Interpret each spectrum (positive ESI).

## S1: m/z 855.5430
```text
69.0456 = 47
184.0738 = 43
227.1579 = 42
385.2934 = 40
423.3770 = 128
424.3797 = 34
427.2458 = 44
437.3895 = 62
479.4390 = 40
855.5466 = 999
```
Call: Low-mass fragments fit 69.0456 C3H5N2+. Elutes at 19.7 min.

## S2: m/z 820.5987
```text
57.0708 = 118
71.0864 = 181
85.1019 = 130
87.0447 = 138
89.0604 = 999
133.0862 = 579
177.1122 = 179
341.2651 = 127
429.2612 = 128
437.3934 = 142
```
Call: Low-mass fragments fit 133.0862 C6H13O3+, 89.0604 C4H9O2+, 87.0447 C4H7O2+, 85.1019 C6H13+, 71.0864 C5H11+. Commonly read as 133.0862 (polyethylene glycol unit), 89.0604 (polyethylene glycol unit), though other structures fit. Elutes at 19.7 min.

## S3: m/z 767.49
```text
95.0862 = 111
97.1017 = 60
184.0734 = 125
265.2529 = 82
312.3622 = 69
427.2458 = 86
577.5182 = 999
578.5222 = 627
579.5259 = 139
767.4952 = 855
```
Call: Low-mass fragments fit 97.1017 C7H13+, 95.0862 C7H11+. Elutes at 19.7 min.

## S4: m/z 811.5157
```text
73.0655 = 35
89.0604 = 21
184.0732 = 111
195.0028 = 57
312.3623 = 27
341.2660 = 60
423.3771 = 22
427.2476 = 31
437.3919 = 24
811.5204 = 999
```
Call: Low-mass fragments fit 89.0604 C4H9O2+, 73.0655 C4H9O+. Commonly read as 89.0604 (polyethylene glycol unit), though other structures fit. Elutes at 19.7 min.

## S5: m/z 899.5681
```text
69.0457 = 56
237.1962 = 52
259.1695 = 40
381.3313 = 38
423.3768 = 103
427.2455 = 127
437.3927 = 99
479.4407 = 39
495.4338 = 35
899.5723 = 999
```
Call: No confident match or formula. Elutes at 19.7 min.

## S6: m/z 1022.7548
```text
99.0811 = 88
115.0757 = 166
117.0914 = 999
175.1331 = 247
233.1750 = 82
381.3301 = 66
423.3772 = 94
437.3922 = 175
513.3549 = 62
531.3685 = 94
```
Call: Low-mass fragments fit 117.0914 C6H13O2+, 115.0757 C6H11O2+, 99.0811 C6H11O+. Elutes at 19.7 min.

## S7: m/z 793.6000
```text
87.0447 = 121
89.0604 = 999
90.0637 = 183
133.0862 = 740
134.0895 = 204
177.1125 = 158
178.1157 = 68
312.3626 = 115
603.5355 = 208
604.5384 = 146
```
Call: Low-mass fragments fit 133.0862 C6H13O3+, 89.0604 C4H9O2+, 87.0447 C4H7O2+. Commonly read as 133.0862 (polyethylene glycol unit), 89.0604 (polyethylene glycol unit), though other structures fit. Elutes at 19.7 min.

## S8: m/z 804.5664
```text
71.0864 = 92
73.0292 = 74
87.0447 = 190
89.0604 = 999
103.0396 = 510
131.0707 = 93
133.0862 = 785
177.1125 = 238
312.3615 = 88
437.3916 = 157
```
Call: Low-mass fragments fit 133.0862 C6H13O3+, 131.0707 C6H11O3+, 103.0396 C4H7O3+, 89.0604 C4H9O2+, 87.0447 C4H7O2+, 73.0292 C3H5O2+, 71.0864 C5H11+. Commonly read as 133.0862 (polyethylene glycol unit), 89.0604 (polyethylene glycol unit), though other structures fit. Elutes at 19.8 min.

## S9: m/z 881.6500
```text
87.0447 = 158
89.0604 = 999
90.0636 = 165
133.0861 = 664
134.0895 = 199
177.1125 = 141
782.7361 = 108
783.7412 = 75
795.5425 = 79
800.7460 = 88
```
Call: Low-mass fragments fit 133.0861 C6H13O3+, 89.0604 C4H9O2+, 87.0447 C4H7O2+. Commonly read as 133.0861 (polyethylene glycol unit), 89.0604 (polyethylene glycol unit), though other structures fit. Elutes at 19.8 min.

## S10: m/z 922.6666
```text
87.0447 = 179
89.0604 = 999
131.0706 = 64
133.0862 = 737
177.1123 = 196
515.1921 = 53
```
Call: Low-mass fragments fit 133.0862 C6H13O3+, 131.0706 C6H11O3+, 89.0604 C4H9O2+, 87.0447 C4H7O2+. Commonly read as 133.0862 (polyethylene glycol unit), 89.0604 (polyethylene glycol unit), though other structures fit. Elutes at 19.8 min.

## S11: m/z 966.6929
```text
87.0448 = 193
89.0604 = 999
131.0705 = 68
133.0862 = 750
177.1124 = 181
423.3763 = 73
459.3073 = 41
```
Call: Low-mass fragments fit 133.0862 C6H13O3+, 131.0705 C6H11O3+, 89.0604 C4H9O2+, 87.0448 C4H7O2+. Commonly read as 133.0862 (polyethylene glycol unit), 89.0604 (polyethylene glycol unit), though other structures fit. Elutes at 19.9 min.

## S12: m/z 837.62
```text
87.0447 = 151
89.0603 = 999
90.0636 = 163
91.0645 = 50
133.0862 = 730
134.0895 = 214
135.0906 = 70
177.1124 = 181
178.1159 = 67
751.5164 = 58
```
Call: Low-mass fragments fit 133.0862 C6H13O3+, 89.0603 C4H9O2+, 87.0447 C4H7O2+. Commonly read as 133.0862 (polyethylene glycol unit), 89.0603 (polyethylene glycol unit), though other structures fit. Elutes at 19.9 min.

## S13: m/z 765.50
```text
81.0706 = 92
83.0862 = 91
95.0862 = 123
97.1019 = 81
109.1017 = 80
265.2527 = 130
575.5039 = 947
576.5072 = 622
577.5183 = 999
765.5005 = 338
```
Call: Low-mass fragments fit 109.1017 C8H13+, 97.1019 C7H13+, 95.0862 C7H11+, 83.0862 C6H11+, 81.0706 C6H9+. Elutes at 19.9 min.

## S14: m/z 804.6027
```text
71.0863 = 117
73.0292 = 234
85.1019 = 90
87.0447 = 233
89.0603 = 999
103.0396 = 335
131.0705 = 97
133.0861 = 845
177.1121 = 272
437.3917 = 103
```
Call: Low-mass fragments fit 131.0705 C6H11O3+, 103.0396 C4H7O3+, 89.0603 C4H9O2+, 87.0447 C4H7O2+, 85.1019 C6H13+, 73.0292 C3H5O2+, 71.0863 C5H11+. Commonly read as 89.0603 (polyethylene glycol unit), though other structures fit. Elutes at 19.9 min.

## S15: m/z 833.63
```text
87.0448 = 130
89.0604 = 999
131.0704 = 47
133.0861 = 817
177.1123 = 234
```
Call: Low-mass fragments fit 133.0861 C6H13O3+, 89.0604 C4H9O2+, 87.0448 C4H7O2+. Commonly read as 133.0861 (polyethylene glycol unit), 89.0604 (polyethylene glycol unit), though other structures fit. Elutes at 19.9 min.

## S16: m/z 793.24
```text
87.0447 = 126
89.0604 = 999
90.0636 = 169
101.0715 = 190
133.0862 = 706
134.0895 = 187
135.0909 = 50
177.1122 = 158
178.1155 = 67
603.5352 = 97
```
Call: Low-mass fragments fit 133.0862 C6H13O3+, 101.0715 C4H9N2O+, 89.0604 C4H9O2+, 87.0447 C4H7O2+. Commonly read as 133.0862 (polyethylene glycol unit), 89.0604 (polyethylene glycol unit), though other structures fit. Elutes at 20.0 min.

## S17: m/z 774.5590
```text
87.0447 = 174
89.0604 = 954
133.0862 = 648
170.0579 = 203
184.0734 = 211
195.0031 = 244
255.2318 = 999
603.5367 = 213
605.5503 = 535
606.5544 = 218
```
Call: Low-mass fragments fit 133.0862 C6H13O3+, 89.0604 C4H9O2+, 87.0447 C4H7O2+. Commonly read as 133.0862 (polyethylene glycol unit), 89.0604 (polyethylene glycol unit), though other structures fit. Elutes at 20.2 min.

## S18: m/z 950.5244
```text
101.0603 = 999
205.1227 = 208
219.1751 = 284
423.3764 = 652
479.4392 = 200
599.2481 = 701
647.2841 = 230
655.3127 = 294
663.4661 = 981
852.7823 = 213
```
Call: Low-mass fragments fit 101.0603 C5H9O2+. Elutes at 20.2 min.

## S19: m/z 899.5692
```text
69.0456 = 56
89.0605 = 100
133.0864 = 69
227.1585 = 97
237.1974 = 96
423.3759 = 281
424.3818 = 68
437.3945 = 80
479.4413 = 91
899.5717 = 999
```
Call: Low-mass fragments fit 133.0864 C6H13O3+, 89.0605 C4H9O2+, 69.0456 C3H5N2+. Commonly read as 133.0864 (polyethylene glycol unit), 89.0605 (polyethylene glycol unit), though other structures fit. Elutes at 20.3 min.

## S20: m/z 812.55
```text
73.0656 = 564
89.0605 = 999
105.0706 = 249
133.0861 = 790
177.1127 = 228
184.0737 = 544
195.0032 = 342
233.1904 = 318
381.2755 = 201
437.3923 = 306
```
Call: Low-mass fragments fit 133.0861 C6H13O3+, 105.0706 C8H9+, 89.0605 C4H9O2+, 73.0656 C4H9O+. Commonly read as 133.0861 (polyethylene glycol unit), 89.0605 (polyethylene glycol unit), though other structures fit. Elutes at 20.3 min.

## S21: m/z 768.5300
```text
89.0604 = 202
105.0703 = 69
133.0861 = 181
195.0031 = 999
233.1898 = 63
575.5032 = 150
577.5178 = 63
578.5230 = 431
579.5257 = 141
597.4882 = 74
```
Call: Low-mass fragments fit 133.0861 C6H13O3+, 105.0703 C8H9+, 89.0604 C4H9O2+. Commonly read as 133.0861 (polyethylene glycol unit), 89.0604 (polyethylene glycol unit), though other structures fit. Elutes at 20.3 min.

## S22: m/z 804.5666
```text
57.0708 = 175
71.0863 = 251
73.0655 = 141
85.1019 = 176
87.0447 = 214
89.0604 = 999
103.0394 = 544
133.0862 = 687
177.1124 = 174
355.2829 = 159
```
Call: Low-mass fragments fit 133.0862 C6H13O3+, 103.0394 C4H7O3+, 89.0604 C4H9O2+, 87.0447 C4H7O2+, 85.1019 C6H13+, 73.0655 C4H9O+, 71.0863 C5H11+, 57.0708 C4H9+. Commonly read as 133.0862 (polyethylene glycol unit), 89.0604 (polyethylene glycol unit), though other structures fit. Elutes at 20.3 min.

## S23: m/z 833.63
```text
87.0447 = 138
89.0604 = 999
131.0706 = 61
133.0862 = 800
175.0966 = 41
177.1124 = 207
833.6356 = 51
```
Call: Low-mass fragments fit 133.0862 C6H13O3+, 131.0706 C6H11O3+, 89.0604 C4H9O2+, 87.0447 C4H7O2+. Commonly read as 133.0862 (polyethylene glycol unit), 89.0604 (polyethylene glycol unit), though other structures fit. Elutes at 20.4 min.

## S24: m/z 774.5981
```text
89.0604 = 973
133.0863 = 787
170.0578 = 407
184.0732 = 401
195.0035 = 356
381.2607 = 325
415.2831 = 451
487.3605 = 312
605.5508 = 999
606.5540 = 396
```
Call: Low-mass fragments fit 133.0863 C6H13O3+, 89.0604 C4H9O2+. Commonly read as 133.0863 (polyethylene glycol unit), 89.0604 (polyethylene glycol unit), though other structures fit. Elutes at 20.4 min.

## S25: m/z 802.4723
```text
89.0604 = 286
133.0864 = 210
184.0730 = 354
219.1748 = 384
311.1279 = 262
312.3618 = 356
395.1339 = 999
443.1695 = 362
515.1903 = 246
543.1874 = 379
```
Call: Low-mass fragments fit 133.0864 C6H13O3+, 89.0604 C4H9O2+. Commonly read as 133.0864 (polyethylene glycol unit), 89.0604 (polyethylene glycol unit), though other structures fit. Elutes at 20.4 min.

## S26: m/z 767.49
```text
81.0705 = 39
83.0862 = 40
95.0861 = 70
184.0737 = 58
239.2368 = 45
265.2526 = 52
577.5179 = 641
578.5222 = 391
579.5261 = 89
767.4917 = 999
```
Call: Low-mass fragments fit 95.0861 C7H11+, 83.0862 C6H11+, 81.0705 C6H9+. Elutes at 20.4 min.

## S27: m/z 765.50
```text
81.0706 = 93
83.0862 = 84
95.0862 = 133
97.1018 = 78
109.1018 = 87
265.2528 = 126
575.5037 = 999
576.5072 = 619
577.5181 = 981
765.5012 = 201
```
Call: Low-mass fragments fit 109.1018 C8H13+, 97.1018 C7H13+, 95.0862 C7H11+, 83.0862 C6H11+, 81.0706 C6H9+. Elutes at 20.4 min.

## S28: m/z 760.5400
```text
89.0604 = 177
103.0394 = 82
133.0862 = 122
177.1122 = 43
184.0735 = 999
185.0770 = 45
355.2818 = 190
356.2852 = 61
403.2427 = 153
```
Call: Low-mass fragments fit 133.0862 C6H13O3+, 103.0394 C4H7O3+, 89.0604 C4H9O2+. Commonly read as 89.0604 (polyethylene glycol unit), though other structures fit. Elutes at 20.5 min.

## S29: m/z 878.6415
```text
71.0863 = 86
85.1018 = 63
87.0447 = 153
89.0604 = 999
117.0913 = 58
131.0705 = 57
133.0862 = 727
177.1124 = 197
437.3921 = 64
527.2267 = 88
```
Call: Low-mass fragments fit 133.0862 C6H13O3+, 131.0705 C6H11O3+, 117.0913 C6H13O2+, 89.0604 C4H9O2+, 87.0447 C4H7O2+, 85.1018 C6H13+, 71.0863 C5H11+. Commonly read as 133.0862 (polyethylene glycol unit), 89.0604 (polyethylene glycol unit), though other structures fit. Elutes at 20.5 min.

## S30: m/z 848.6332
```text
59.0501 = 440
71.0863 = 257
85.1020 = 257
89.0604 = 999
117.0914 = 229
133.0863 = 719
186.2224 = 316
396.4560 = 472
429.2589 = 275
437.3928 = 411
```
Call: Low-mass fragments fit 133.0863 C6H13O3+, 117.0914 C6H13O2+, 89.0604 C4H9O2+, 85.1020 C6H13+, 71.0863 C5H11+. Commonly read as 133.0863 (polyethylene glycol unit), 89.0604 (polyethylene glycol unit), though other structures fit. Elutes at 20.6 min.

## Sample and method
Organism: Nostoc punctiforme
Mass spectrometer: Q Exactive
Preparation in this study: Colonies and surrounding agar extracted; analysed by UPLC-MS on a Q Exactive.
Strain: ATCC 29133 (PCC 73102)
Genotype: pks2 knockout
Data set: Nostoc punctiforme ATCC 29133
